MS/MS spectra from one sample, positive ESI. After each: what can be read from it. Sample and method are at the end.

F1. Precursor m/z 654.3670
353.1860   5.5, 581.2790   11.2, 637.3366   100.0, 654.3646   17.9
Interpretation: Ranked ion formulas (unconfirmed): C34H56NO9S+ 0.14; C43H51ClF2N+ 0.09. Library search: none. Retention time: 204 s.

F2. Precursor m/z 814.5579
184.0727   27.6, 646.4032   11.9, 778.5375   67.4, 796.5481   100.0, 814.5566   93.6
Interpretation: Best ion formula, uncertain: C44H81NO10P+. Likely class: Glycerophospholipids. Estimated probability 0.83. Retention time: 205 s.
Fragment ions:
814.5566 C44H81NO10P+ (precursor)
796.5481 C44H79NO9P+ loss of H2O
778.5375 C44H77NO8P+ loss of 2 H2O
646.4032 C33H61NO9P+
184.0727 C5H15NO4P+

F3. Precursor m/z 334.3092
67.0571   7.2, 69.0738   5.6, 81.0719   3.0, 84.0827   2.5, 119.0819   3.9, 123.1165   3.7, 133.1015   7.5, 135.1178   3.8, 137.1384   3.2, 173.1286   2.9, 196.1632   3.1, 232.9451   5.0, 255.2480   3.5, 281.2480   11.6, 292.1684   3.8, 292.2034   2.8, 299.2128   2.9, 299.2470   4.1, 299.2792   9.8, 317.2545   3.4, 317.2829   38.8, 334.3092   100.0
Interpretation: Best ion formula, uncertain: C22H40NO+. Retention time: 205 s.

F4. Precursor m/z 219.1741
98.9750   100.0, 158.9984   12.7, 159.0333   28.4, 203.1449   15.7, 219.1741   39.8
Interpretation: Best ion formula, uncertain: C15H23O+. The call may need more than this one scan. Much of the strong signal is not assigned to this ion. Retention time: 208 s.

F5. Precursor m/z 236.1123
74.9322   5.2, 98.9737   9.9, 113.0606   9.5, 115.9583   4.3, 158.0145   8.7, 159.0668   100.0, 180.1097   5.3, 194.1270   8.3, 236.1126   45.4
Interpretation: The ion is C9H18NO6+. This scan alone may not settle the call. Retention time: 208 s.

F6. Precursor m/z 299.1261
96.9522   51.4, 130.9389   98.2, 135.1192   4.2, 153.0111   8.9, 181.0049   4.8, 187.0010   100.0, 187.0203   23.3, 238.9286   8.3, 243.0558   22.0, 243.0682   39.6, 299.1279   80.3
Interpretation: Ion C12H28O2PS2+, likely [M+H]+ of C12H27O2PS2; structure open. This scan alone may not settle the call. Estimated probability 0.71. Retention time: 209 s.
Fragment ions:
299.1279 C12H28O2PS2+ (precursor)
187.0010 C4H12O2PS2+
130.9389 H4O2PS2+

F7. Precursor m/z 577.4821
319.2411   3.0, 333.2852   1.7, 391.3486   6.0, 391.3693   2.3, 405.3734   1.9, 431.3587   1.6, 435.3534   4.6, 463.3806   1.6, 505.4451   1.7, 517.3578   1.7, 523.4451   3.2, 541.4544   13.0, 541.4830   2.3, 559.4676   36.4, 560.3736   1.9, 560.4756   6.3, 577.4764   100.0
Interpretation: Ranked ion formulas (unconfirmed): C31H65N2O7+ 0.27. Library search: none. Retention time: 210 s.

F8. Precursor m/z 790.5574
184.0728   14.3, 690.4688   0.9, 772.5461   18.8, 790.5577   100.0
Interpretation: Best ion formula, uncertain: C42H81NO10P+. Likely class: Glycerophospholipids. Estimated probability 0.90. Retention time: 215 s.
Fragment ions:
790.5577 C42H81NO10P+ (precursor)
772.5461 C42H79NO9P+ loss of H2O
690.4688 C36H69NO9P+
184.0728 C5H15NO4P+

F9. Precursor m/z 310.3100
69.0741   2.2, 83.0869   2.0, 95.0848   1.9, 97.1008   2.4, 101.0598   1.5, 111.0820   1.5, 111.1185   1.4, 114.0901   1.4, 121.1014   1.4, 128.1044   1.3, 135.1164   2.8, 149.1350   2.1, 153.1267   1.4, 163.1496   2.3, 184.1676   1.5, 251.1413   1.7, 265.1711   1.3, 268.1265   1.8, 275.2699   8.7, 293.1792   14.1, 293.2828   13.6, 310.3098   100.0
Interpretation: The ion is C20H40NO+. This scan alone may not settle the call. Retention time: 217 s.

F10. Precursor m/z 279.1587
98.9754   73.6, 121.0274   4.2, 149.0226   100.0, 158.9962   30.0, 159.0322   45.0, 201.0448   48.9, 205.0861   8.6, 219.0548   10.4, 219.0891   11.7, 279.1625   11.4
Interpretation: Probably not a sample metabolite as such: calcium adduct ion, CaC10H27N2O4+. Estimated probability 0.73. Retention time: 218 s.

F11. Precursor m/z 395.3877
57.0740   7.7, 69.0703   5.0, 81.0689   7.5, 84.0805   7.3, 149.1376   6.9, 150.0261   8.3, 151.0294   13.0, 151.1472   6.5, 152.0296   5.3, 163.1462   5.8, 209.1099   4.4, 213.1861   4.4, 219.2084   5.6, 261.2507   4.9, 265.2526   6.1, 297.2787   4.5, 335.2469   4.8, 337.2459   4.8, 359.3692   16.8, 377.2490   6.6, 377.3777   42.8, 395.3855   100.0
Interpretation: Losses from the precursor: H2O to 377.3777. Small ions: 84.0805 C5H10N+, 69.0703 C5H9+. Possible markers: 84.0805 (lysine or pipecolate immonium). Formula: undetermined. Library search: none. Retention time: 222 s.

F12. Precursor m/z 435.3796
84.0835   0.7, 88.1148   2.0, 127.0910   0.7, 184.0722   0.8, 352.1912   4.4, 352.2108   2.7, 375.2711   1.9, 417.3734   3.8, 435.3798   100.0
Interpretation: The ion is C26H52NaO3+. This ion alone may not settle the call. Retention time: 225 s.

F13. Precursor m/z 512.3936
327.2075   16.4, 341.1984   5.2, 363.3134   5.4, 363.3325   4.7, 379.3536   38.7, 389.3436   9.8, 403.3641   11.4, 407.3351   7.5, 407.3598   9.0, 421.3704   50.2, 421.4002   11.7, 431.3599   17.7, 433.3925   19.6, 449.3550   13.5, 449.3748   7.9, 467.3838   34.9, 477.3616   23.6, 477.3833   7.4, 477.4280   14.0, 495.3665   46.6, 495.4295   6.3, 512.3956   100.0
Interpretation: The ion is C29H54NO6+. This scan alone may not settle the call. Retention time: 232 s.

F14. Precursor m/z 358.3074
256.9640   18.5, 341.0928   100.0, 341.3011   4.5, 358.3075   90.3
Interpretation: The ion is C22H41NNaO+. This ion alone may not settle the call. Much of the strong signal is not assigned to this ion. Retention time: 234 s.

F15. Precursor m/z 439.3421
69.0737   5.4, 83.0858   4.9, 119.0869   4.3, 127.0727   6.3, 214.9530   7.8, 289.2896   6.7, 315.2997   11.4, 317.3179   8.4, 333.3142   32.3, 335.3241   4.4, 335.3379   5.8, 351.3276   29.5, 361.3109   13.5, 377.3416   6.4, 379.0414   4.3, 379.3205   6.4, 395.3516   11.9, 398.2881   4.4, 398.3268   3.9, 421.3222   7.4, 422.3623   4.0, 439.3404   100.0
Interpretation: Best ion formula, uncertain: C26H47O5+. This scan alone may not settle the call. Estimated probability 0.80. Retention time: 240 s.
Fragment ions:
439.3404 C26H47O5+ (precursor)
395.3516 C25H47O3+ loss of CO2
379.3205 C24H43O3+ loss of C2H4O2
377.3416 C25H45O2+ loss of CH2O3
361.3109 C24H41O2+ loss of C2H6O3
351.3276 C23H43O2+ loss of C3H4O3
333.3142 C23H41O+
289.2896 C21H37+
83.0858 C6H11+

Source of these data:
Sample origin: Homo sapiens
Study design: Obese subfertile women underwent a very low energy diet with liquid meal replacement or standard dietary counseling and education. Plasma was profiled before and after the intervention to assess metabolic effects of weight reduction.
Material: plasma
Title: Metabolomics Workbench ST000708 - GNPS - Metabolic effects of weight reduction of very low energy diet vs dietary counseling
Keywords: Metabolomics Workbench, ST000708, MS analysis
